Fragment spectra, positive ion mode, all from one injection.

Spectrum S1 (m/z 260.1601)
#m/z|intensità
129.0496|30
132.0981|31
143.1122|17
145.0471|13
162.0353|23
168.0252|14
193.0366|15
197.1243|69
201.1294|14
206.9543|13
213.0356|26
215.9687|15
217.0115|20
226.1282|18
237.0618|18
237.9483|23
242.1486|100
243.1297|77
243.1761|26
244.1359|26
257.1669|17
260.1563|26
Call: Best ion formula, uncertain: C11H22N3O4+. This ion alone may not settle the call. Some main peaks are unassigned, so the spectrum may be mixed. Observed at 0.8 min.

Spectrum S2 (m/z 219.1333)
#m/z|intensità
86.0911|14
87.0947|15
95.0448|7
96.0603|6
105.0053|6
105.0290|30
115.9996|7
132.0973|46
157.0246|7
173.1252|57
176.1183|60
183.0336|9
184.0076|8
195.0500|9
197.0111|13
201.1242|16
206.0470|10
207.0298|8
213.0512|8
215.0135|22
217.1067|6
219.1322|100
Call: The ion is C9H19N2O4+. A better scan would help confirm this. Observed at 0.8 min.

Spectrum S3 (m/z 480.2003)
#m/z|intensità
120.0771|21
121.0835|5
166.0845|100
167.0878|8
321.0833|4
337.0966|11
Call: Unassigned. Observed at 0.7 min.

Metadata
Organism or sample type: Homo sapiens
Instrument: maXis
Study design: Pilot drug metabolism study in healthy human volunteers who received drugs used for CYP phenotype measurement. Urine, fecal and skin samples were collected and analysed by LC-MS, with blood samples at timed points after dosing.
This injection: material: skin; clinical group: healthy
Data set: DrugMetabolism
Keywords: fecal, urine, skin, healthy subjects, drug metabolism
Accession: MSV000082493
